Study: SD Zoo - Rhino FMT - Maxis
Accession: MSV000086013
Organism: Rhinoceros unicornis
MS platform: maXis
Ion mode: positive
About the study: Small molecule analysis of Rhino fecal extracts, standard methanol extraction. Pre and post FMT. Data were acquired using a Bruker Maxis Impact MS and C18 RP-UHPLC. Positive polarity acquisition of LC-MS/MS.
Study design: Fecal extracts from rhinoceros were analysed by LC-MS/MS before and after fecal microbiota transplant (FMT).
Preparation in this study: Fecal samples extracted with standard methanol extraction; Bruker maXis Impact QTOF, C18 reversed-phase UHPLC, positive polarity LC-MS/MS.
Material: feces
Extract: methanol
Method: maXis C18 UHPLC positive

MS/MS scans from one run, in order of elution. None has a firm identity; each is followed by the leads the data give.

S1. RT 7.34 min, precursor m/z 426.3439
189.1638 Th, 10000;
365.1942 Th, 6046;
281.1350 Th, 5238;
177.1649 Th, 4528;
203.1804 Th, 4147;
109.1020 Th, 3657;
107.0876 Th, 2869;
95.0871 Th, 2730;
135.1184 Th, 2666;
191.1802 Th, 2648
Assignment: Tentative composition C29H45O2+. What was isolated is the M+1 isotope of that ion.

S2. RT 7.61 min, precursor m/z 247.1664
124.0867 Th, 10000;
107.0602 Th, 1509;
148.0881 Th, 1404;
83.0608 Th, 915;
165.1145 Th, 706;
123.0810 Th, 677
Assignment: Tentative composition C12H19N6+. Confidence 0.74.
Peak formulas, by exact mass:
m/z 83.0608 C4H7N2+ (loss of C8H12N4)
m/z 107.0602 C6H7N2+ (loss of C6H12N4)
m/z 124.0867 C6H10N3+ (loss of C6H9N3)
m/z 148.0881 C8H10N3+ (loss of C4H9N3)
m/z 165.1145 C8H13N4+ (loss of C4H6N2)

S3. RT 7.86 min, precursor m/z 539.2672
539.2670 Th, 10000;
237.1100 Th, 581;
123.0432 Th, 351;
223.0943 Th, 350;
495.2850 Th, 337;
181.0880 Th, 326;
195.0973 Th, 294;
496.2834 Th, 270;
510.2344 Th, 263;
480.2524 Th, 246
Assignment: No confident match or formula.

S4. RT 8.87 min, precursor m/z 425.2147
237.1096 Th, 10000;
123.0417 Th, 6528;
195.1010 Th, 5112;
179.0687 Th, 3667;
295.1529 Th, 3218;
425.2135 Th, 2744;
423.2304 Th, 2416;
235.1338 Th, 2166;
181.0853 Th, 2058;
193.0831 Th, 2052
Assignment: Likely formula C20H34O8 ([M+Na]+, ion C20H34NaO8+). Confidence 0.89.
Peak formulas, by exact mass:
m/z 179.0687 C8H12NaO3+
m/z 193.0831 C9H14NaO3+
m/z 235.1338 C14H19O3+ (loss of C6H15NaO5)
m/z 237.1096 C11H18NaO4+ (loss of C9H16O4)
m/z 425.2135 C20H34NaO8+ (precursor)

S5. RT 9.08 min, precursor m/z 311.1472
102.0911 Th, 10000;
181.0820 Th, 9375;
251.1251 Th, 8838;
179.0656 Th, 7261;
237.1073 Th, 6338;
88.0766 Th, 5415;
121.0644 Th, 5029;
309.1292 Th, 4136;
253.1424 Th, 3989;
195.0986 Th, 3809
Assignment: Tentative composition C14H24NaO6+. A better scan would help confirm this.

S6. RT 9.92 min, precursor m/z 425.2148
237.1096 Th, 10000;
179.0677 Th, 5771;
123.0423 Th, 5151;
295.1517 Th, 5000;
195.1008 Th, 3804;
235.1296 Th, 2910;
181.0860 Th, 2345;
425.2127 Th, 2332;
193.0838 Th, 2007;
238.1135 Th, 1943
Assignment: Likely formula C20H34O8 ([M+Na]+, ion C20H34NaO8+). Confidence 0.90.
Peak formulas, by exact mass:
m/z 179.0677 C8H12NaO3+
m/z 181.0860 C10H13O3+
m/z 193.0838 C9H14NaO3+
m/z 195.1008 C9H16NaO3+
m/z 235.1296 C12H20NaO3+ (loss of C8H14O5)
m/z 237.1096 C11H18NaO4+ (loss of C9H16O4)
m/z 295.1517 C14H24NaO5+ (loss of C6H10O3)
m/z 425.2127 C20H34NaO8+ (precursor)

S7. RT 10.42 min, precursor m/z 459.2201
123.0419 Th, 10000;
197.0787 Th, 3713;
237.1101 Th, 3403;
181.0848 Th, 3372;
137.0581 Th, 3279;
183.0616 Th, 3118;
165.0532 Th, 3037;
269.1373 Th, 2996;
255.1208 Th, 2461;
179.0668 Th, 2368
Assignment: Tentative composition C20H36NaO10+. This ion alone may not settle the call. Confidence 0.58.
Peak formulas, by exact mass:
m/z 137.0581 C6H10NaO2+
m/z 165.0532 C7H10NaO3+
m/z 181.0848 C8H14NaO3+
m/z 197.0787 C8H14NaO4+
m/z 237.1101 C11H18NaO4+
m/z 255.1208 C11H20NaO5+
m/z 269.1373 C12H22NaO5+ (loss of C8H14O5)

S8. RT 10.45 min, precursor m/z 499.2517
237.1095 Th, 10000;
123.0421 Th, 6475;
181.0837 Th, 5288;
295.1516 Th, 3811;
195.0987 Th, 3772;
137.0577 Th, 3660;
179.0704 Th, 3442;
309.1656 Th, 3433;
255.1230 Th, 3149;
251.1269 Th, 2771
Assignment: Tentative formulas, best first: C23H40NaO10+ (82% of fragment height).

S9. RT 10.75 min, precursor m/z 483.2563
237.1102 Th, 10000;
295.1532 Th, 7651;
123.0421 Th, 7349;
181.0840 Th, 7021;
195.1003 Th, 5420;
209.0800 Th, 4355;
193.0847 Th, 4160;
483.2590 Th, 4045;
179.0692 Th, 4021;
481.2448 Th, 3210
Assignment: Tentative formulas, best first: C23H40NaO9+ (100% of fragment height).

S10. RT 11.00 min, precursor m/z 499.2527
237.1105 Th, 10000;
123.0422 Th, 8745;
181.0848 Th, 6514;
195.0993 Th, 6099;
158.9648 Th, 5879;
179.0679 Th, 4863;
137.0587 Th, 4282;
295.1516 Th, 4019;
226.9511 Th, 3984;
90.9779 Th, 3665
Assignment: Tentative composition C23H40NaO10+. A better scan would help confirm this. Confidence 0.73.
Peak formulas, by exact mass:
m/z 137.0587 C6H10NaO2+
m/z 179.0679 C8H12NaO3+
m/z 181.0848 C8H14NaO3+
m/z 195.0993 C9H16NaO3+
m/z 237.1105 C11H18NaO4+
m/z 295.1516 C14H24NaO5+

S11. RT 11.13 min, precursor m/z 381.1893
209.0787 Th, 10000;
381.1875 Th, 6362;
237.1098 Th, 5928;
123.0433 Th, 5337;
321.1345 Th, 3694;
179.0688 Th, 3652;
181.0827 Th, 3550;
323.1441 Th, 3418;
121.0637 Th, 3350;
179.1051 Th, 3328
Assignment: Likely formula C18H30O7 ([M+Na]+, ion C18H30NaO7+). A better scan would help confirm this. Confidence 0.82.
Peak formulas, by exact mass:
m/z 121.0637 C6H10NaO+
m/z 179.0688 C8H12NaO3+
m/z 179.1051 C9H16NaO2+
m/z 209.0787 C9H14NaO4+ (loss of C9H16O3)
m/z 237.1098 C11H18NaO4+ (loss of C7H12O3)
m/z 381.1875 C18H30NaO7+ (precursor)

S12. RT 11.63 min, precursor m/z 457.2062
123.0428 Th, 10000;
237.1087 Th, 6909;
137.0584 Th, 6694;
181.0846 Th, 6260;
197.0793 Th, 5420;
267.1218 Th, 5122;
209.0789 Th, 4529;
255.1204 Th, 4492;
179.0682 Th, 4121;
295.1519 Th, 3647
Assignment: Likely formula C20H34O10 ([M+Na]+, ion C20H34NaO10+). A better scan would help confirm this. Confidence 0.78.
Peak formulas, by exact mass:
m/z 137.0584 C6H10NaO2+
m/z 179.0682 C8H12NaO3+
m/z 181.0846 C8H14NaO3+
m/z 197.0793 C8H14NaO4+
m/z 209.0789 C9H14NaO4+
m/z 255.1204 C11H20NaO5+
m/z 295.1519 C14H24NaO5+ (loss of C6H10O5)

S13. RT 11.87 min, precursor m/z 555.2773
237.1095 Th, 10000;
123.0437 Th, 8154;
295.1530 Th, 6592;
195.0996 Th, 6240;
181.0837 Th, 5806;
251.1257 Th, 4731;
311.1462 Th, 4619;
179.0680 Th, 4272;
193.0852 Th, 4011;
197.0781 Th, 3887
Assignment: Tentative formulas, best first: C26H44NaO11+ (88% of fragment height).

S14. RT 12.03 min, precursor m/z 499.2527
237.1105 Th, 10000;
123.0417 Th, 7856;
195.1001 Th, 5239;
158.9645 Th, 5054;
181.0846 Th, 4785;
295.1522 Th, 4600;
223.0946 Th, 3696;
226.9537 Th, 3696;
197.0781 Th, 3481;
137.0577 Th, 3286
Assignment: Tentative composition C23H40NaO10+. A better scan would help confirm this. Confidence 0.73.
Peak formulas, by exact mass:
m/z 137.0577 C6H10NaO2+
m/z 181.0846 C8H14NaO3+
m/z 195.1001 C9H16NaO3+
m/z 197.0781 C8H14NaO4+
m/z 223.0946 C10H16NaO4+
m/z 237.1105 C11H18NaO4+
m/z 295.1522 C14H24NaO5+
